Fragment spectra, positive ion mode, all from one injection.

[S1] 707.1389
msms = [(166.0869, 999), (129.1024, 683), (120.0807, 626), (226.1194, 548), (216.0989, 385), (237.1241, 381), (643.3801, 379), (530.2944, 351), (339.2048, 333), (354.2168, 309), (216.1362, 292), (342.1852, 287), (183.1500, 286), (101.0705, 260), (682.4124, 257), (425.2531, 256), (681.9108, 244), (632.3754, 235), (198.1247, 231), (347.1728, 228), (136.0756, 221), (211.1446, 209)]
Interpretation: Small ions: 101.0705 C4H9N2O+. RT 3.6 min.

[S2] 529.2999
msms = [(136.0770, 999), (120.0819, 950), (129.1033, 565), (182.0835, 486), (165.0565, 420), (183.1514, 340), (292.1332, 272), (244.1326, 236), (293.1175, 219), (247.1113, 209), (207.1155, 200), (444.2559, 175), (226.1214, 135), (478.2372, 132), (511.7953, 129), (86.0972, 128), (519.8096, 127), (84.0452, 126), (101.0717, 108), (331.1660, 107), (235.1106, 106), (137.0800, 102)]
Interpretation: Small ions: 129.1033 C6H13N2O+, 101.0717 C4H9N2O+, 86.0972 C5H12N+, 84.0452 C4H6NO+. RT 3.6 min.

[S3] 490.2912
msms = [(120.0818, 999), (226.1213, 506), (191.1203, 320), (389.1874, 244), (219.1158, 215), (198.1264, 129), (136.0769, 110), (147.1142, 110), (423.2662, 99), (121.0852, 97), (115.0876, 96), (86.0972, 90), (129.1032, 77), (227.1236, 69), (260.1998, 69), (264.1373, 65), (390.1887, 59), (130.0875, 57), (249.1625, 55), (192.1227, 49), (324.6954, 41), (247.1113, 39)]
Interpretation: Small ions: 129.1032 C6H13N2O+, 115.0876 C5H11N2O+, 86.0972 C5H12N+. RT 3.6 min.

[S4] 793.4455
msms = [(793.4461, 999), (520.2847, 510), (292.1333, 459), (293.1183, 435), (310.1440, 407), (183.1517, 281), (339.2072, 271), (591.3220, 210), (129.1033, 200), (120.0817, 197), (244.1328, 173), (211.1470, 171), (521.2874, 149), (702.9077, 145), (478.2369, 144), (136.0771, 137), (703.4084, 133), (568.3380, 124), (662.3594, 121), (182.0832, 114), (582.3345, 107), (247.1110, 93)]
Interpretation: Small ions: 129.1033 C6H13N2O+. RT 3.6 min.

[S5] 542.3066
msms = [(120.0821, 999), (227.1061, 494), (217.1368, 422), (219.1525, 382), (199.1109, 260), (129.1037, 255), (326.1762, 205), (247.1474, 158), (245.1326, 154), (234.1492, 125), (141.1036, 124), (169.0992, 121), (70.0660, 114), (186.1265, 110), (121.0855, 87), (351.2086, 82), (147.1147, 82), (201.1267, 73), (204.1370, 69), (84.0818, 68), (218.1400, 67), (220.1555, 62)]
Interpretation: Small ions: 84.0818 C5H10N+, 70.0660 C4H8N+. RT 3.7 min.

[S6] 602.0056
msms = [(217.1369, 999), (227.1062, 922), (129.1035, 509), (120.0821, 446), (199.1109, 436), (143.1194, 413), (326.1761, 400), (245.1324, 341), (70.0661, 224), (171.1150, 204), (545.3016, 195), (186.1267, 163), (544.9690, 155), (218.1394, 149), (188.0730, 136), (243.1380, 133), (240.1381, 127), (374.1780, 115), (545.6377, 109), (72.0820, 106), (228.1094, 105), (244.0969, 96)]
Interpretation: Small ions: 70.0661 C4H8N+. RT 3.7 min.

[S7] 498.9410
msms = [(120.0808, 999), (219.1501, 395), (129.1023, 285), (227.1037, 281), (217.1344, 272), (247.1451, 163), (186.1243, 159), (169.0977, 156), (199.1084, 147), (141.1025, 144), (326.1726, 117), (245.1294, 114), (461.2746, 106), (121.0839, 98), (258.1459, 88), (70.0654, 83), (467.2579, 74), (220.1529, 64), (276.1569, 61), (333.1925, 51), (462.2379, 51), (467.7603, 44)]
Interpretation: Small ions: 70.0654 C4H8N+. RT 3.7 min.

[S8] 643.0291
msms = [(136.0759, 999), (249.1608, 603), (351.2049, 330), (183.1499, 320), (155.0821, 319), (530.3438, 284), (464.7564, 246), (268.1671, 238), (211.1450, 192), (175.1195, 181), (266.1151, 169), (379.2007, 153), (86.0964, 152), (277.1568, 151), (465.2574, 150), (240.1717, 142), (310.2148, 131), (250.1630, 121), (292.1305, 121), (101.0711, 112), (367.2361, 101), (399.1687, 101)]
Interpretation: Small ions: 101.0711 C4H9N2O+, 86.0964 C5H12N+. RT 3.7 min.

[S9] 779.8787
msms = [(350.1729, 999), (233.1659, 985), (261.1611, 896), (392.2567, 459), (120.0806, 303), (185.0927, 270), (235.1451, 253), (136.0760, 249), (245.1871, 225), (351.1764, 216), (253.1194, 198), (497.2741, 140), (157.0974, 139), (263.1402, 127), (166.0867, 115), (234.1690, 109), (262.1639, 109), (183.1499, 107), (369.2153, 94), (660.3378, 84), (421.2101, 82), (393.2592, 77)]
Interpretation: No confident match or formula. RT 3.8 min.

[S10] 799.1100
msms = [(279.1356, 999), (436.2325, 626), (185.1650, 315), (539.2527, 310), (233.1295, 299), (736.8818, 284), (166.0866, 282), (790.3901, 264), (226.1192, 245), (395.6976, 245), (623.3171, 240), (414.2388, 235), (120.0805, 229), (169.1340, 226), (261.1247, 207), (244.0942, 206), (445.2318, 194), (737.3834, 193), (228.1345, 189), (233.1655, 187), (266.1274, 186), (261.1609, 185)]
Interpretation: Unassigned. RT 3.8 min.

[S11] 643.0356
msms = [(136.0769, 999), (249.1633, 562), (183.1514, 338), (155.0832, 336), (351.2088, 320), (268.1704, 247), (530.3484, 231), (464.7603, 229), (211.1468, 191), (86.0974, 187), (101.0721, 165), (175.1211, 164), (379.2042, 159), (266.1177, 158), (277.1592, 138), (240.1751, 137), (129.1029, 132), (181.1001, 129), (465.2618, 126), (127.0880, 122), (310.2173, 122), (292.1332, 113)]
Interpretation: Small ions: 129.1029 C6H13N2O+, 101.0721 C4H9N2O+, 86.0974 C5H12N+. RT 3.8 min.

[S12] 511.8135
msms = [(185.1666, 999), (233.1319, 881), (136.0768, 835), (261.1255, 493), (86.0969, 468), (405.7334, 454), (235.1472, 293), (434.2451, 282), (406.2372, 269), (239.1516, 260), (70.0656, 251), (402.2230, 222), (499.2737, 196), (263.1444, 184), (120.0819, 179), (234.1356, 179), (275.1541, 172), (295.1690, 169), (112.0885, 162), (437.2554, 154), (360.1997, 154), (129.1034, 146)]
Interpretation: Small ions: 136.0768 C8H10NO+, 129.1034 C6H13N2O+, 86.0969 C5H12N+, 70.0656 C4H8N+. RT 3.8 min.

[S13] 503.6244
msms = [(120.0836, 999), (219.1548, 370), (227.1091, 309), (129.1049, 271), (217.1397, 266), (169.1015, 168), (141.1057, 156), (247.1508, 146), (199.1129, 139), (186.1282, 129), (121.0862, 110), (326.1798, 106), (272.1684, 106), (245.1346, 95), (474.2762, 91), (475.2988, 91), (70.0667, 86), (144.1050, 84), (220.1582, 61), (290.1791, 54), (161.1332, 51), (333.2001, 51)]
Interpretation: Small ions: 169.1015 C13H13+, 161.1332 C12H17+. RT 3.8 min.

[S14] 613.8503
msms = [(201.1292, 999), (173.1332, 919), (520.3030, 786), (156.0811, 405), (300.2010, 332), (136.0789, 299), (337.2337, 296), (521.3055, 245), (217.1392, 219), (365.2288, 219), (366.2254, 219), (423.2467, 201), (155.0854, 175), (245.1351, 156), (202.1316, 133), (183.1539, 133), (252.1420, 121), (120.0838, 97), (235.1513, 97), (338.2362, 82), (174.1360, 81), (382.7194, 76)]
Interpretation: Small ions: 173.1332 C13H17+, 156.0811 C11H10N+, 155.0854 C12H11+. RT 3.8 min.

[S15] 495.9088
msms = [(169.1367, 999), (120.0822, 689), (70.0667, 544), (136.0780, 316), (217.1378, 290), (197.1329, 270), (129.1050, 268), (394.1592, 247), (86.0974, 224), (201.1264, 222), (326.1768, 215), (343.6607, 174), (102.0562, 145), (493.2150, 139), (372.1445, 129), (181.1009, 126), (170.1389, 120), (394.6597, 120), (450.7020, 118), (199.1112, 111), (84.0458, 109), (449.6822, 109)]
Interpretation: Small ions: 86.0974 C5H12N+. RT 3.9 min.

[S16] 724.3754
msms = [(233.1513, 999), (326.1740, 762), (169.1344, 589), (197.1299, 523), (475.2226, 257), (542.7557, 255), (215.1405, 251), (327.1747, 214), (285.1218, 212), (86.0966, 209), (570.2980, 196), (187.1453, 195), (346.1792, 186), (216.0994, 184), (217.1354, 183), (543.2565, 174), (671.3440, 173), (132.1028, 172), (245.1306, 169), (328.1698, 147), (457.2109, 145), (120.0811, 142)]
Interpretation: Small ions: 169.1344 C9H17N2O+, 132.1028 C6H14NO2+, 86.0966 C5H12N+. RT 3.9 min.

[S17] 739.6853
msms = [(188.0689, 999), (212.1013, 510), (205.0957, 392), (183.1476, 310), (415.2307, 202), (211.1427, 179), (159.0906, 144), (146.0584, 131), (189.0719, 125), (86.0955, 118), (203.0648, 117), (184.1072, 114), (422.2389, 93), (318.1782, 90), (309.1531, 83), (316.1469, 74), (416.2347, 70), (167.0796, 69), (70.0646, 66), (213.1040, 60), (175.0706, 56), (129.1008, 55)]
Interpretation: Small ions: 86.0955 C5H12N+, 70.0646 C4H8N+. RT 3.9 min.

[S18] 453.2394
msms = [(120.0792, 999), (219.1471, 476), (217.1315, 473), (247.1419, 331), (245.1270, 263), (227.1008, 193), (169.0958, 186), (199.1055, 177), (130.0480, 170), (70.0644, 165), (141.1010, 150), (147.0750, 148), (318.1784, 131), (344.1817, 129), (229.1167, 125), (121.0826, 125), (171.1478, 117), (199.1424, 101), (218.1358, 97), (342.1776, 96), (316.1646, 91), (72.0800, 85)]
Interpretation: Small ions: 72.0800 C4H10N+, 70.0644 C4H8N+. RT 4.0 min.

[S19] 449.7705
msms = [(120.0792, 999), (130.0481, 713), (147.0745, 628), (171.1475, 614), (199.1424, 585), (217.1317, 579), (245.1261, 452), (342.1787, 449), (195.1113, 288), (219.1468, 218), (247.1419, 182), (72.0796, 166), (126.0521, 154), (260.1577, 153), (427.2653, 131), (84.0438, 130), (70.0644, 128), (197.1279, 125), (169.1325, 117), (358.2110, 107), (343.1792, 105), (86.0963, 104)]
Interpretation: Small ions: 86.0963 C5H12N+, 84.0438 C4H6NO+, 70.0644 C4H8N+. RT 4.0 min.

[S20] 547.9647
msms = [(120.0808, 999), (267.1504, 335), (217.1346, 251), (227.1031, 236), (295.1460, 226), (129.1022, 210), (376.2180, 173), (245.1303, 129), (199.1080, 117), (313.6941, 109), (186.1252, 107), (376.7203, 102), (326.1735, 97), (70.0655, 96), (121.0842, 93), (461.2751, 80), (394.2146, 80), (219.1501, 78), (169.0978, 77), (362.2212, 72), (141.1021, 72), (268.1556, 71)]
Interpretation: Small ions: 70.0655 C4H8N+. RT 4.1 min.

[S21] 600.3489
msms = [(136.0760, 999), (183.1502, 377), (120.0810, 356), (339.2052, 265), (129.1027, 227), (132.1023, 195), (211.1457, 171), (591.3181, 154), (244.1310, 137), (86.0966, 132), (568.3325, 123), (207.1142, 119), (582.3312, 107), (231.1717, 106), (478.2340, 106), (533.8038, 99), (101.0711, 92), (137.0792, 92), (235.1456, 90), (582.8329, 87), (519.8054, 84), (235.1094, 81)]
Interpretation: Small ions: 132.1023 C6H14NO2+, 129.1027 C6H13N2O+, 101.0711 C4H9N2O+, 86.0966 C5H12N+. RT 4.1 min.

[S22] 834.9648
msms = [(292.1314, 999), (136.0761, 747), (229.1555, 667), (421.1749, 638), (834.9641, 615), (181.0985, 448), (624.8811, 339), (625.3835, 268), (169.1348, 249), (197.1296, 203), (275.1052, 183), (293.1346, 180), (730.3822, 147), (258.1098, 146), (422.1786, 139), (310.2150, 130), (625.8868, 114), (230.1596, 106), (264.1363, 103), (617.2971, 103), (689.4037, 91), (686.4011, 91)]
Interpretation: Small ions: 136.0761 C8H10NO+. RT 4.1 min.

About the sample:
Sample origin: Mus musculus
Mass spectrometer: impact
Method: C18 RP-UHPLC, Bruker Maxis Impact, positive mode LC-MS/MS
Keywords: GNPS, Metabolomics, mus musculus
Repository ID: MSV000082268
